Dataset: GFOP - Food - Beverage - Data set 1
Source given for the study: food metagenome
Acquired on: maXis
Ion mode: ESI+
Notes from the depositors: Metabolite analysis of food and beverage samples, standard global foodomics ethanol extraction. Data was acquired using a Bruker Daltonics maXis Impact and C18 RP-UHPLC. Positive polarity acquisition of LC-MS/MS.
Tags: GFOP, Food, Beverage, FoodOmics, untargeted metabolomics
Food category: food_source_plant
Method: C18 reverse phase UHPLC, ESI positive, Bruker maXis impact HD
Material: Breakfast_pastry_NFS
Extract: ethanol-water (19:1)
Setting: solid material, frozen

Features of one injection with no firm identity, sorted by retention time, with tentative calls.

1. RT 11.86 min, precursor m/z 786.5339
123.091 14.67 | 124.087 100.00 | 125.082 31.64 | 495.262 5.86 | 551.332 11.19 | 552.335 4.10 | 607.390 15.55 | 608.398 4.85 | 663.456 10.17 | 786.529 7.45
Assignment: By mass alone: 125.082 C5H9N4+, 123.091 C7H11N2+.

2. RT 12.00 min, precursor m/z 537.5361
281.294 12.48 (C18H37N2+) | 282.280 100.00 (C18H36NO+) | 283.283 21.14 | 299.306 19.73 (C18H39N2O+) | 300.308 5.21 | 535.325 5.29
Assignment: [M+H]+ of C34H68N2O2; a weak lead is N-[2-(hexadecanoylamino)ethyl]hexadecanamide, CCCCCCCCCCCCCCCC(=O)NCCNC(=O)CCCCCCCCCCCCCCC or something close to it. Likely class: Fatty Acyls.
Ranked candidates for C34H68N2O2 [M+H]+: N-[2-(hexadecanoylamino)ethyl]hexadecanamide, CCCCCCCCCCCCCCCC(=O)NCCNC(=O)CCCCCCCCCCCCCCC, p=68%; something else, p=32%

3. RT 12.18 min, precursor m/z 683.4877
615.501 100.00 (C39H67O5+) | 616.503 48.41
Assignment: Best ion formula, uncertain: C40H68NaO7+. This ion alone may not settle the call.
